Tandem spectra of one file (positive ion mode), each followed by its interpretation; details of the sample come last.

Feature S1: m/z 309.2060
95.086 <281> "C7H11+"
107.085 <186> "C8H11+"
109.101 <534> "C8H13+"
115.039 <221> "C5H7O3+ loss of C13H22O"
121.101 <270> "C9H13+ loss of C9H16O4"
123.080 <345> "C8H11O+ loss of C10H18O3"
123.117 <566> "C9H15+ loss of C9H14O4"
125.096 <291> "C8H13O+ loss of C10H16O3"
135.080 <389> "C9H11O+ loss of C9H18O3"
137.096 <297> "C9H13O+ loss of C9H16O3"
140.143 <531>
149.060 <370> "C9H9O2+ loss of C9H20O2"
149.132 <353> "C11H17+ loss of C7H12O4"
151.148 <317> "C11H19+ loss of C7H10O4"
163.148 <446> "C12H19+ loss of C6H10O4"
175.112 <180> "C12H15O+ loss of C6H14O3"
177.054 <472>
193.086 <200> "C11H13O3+ loss of C7H16O"
193.122 <273> "C12H17O2+ loss of C6H12O2"
221.117 <412> "C13H17O3+ loss of C5H12O"
249.185 <206> "C16H25O2+ loss of C2H4O2"
253.143 <426> "C14H21O4+ loss of C4H8"
263.107 <197>
273.220 <203>
281.117 <903>
291.194 <229>
291.231 <468>
309.203 <1000> "C18H29O4+ (precursor)"
Result: Best ion formula, uncertain: C18H29O4+. This scan alone may not settle the call. Retention 10.0 min.

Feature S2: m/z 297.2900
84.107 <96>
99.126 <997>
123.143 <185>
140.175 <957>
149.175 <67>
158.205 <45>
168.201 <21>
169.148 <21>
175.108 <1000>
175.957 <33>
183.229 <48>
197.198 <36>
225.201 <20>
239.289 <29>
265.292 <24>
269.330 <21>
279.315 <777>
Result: Best ion formula, uncertain: C18H37N2O+. This scan alone may not settle the call. Some main peaks are unassigned, so the spectrum may be mixed. Retention 10.1 min.

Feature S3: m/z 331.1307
101.060 <70> "C5H9O2+"
149.060 <84> "C9H9O2+ loss of C6H15O4P"
175.015 <661> "C6H8O4P+ loss of C9H16O2"
181.026 <20>
209.117 <16>
227.047 <54> "C10H12O4P+ loss of C5H12O2"
231.078 <199> "C10H16O4P+ loss of C5H8O2"
247.180 <36>
275.068 <195> "C11H16O6P+ loss of C4H8"
313.180 <17>
331.130 <1000> "C15H24O6P+ (precursor)"
Result: Best ion formula, uncertain: C15H24O6P+. Retention 10.1 min.
Possible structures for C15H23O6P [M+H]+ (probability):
CCCCOP(=O)(OCC1(CO)COC1)Oc1ccccc1 (in silico): 0.15
none of these: 0.85

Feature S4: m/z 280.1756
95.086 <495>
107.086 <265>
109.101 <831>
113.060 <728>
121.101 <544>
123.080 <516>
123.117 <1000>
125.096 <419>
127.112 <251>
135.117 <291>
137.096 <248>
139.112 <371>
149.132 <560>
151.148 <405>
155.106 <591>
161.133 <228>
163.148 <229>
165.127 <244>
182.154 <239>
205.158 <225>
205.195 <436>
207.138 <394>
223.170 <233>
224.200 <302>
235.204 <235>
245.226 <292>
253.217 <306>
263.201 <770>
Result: Fragments with one fitting formula: 127.112 C8H15O+. Retention 10.1 min.

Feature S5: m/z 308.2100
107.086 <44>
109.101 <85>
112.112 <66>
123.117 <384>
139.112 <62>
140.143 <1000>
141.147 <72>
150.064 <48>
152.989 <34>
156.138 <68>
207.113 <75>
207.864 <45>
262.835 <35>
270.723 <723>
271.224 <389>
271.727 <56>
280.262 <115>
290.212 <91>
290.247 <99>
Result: Fragments with one fitting formula: 140.143 C9H18N+, 123.117 C9H15+, 112.112 C7H14N+, 109.101 C8H13+. Retention 10.2 min.

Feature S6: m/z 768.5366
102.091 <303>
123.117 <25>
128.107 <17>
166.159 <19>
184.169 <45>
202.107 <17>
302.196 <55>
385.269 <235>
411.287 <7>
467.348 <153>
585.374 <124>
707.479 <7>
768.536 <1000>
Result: Fragments with one fitting formula: 166.159 C11H20N+, 123.117 C9H15+. Retention 10.2 min.

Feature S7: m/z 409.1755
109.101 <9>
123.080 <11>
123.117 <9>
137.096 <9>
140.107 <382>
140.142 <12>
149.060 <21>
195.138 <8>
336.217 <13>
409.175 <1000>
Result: Candidate ion formulas, none certain: C23H25N2O5+ (score 0.59, explains 87%). Top candidate: [M+H]+ of C23H24N2O5. If C23H25N2O5+: main product ions: 149.060 C9H9O2+, 140.107 C8H14NO+. Retention 10.3 min.

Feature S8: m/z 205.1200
95.086 <16> "C7H11+ loss of C6H6O2"
107.049 <33> "C7H7O+ loss of C6H10O"
107.086 <19> "C8H11+ loss of C5H6O2"
109.101 <33> "C8H13+ loss of C5H4O2"
121.065 <15> "C8H9O+ loss of C5H8O"
121.101 <50> "C9H13+ loss of C4H4O2"
123.117 <19> "C9H15+ loss of C4H2O2"
133.065 <12> "C9H9O+ loss of C4H8O"
135.080 <131> "C9H11O+ loss of C4H6O"
135.117 <64> "C10H15+ loss of C3H2O2"
136.084 <93>
137.087 <14>
147.080 <15> "C10H11O+ loss of C3H6O"
149.060 <110> "C9H9O2+ loss of C4H8"
149.096 <41> "C10H13O+ loss of C3H4O"
149.132 <76> "C11H17+ loss of C2O2"
159.080 <58> "C11H11O+ loss of C2H6O"
159.116 <13> "C12H15+ loss of CH2O2"
163.075 <17> "C10H11O2+ loss of C3H6"
163.112 <25> "C11H15O+ loss of C2H2O"
163.148 <29>
176.115 <19>
177.055 <27>
177.091 <113> "C11H13O2+ loss of C2H4"
177.127 <93> "C12H17O+ loss of CO"
187.111 <61> "C13H15O+ loss of H2O"
187.148 <13>
205.122 <1000> "C13H17O2+ (precursor)"
Result: Ion C13H17O2+, likely [M+H]+ of C13H16O2; structure open. Retention 10.4 min.

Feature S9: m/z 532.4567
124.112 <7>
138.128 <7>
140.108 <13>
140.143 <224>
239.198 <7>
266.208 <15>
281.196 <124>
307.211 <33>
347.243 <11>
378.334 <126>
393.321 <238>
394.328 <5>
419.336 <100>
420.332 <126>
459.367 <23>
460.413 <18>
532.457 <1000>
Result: Fragments with one fitting formula: 140.143 C9H18N+, 140.108 C8H14NO+. Retention 10.5 min.

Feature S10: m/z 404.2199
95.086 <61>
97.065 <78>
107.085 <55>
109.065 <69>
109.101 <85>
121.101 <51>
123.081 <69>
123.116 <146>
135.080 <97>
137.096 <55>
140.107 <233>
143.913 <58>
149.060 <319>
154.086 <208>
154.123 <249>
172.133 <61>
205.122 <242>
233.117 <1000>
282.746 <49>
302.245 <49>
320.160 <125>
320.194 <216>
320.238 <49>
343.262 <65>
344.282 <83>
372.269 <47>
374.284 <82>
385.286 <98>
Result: Fragments with one fitting formula: 123.116 C9H15+, 121.101 C9H13+, 109.101 C8H13+, 109.065 C7H9O+, 107.085 C8H11+, 97.065 C6H9O+, 95.086 C7H11+. Candidate ion formulas, none certain: C26H30NO3+ (score 0.10, explains 75%). Retention 10.5 min.

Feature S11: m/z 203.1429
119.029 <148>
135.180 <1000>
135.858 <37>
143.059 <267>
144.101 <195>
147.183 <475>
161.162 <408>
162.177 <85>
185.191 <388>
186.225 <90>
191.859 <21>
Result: Ion formula C14H19O+; adduct and structure open. This scan alone may not settle the call. Some main peaks are unassigned, so the spectrum may be mixed. Retention 10.6 min.

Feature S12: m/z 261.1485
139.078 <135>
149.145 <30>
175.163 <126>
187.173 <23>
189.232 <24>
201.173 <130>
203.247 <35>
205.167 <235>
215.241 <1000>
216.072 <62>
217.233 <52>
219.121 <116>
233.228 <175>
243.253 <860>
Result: Ion formula C16H21O3+; adduct and structure open. This scan alone may not settle the call. Some main peaks are unassigned, so the spectrum may be mixed. Retention 10.7 min.

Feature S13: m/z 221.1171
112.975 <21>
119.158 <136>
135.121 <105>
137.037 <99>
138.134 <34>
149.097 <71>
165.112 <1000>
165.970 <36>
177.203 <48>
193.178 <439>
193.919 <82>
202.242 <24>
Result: Ion formula C13H17O3+; adduct and structure open. This scan alone may not settle the call. Some main peaks are unassigned, so the spectrum may be mixed. Retention 10.8 min.

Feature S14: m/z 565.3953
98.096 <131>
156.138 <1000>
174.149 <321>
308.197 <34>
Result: Fragments with one fitting formula: 98.096 C6H12N+. Candidate ion formulas, none certain: C30H53N4O6+ (score 0.22, explains 100%). Retention 10.8 min.

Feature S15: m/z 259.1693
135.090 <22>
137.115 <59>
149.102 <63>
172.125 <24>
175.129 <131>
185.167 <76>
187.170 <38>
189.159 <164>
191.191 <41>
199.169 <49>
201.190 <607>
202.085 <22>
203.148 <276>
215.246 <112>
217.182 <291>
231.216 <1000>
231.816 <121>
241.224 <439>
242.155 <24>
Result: Ion formula C17H23O2+; adduct and structure open. This scan alone may not settle the call. Some main peaks are unassigned, so the spectrum may be mixed. Retention 10.9 min.

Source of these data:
Organism: Homo sapiens
Acquired on: LTQ Orbitrap Velos
Study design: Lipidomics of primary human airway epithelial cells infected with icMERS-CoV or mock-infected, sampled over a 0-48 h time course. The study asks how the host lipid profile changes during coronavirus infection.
Time: 24 h
Method: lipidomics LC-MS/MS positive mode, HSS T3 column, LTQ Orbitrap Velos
Treatment: icMERS-CoV infection
Material: primary human airway epithelial cells
Study: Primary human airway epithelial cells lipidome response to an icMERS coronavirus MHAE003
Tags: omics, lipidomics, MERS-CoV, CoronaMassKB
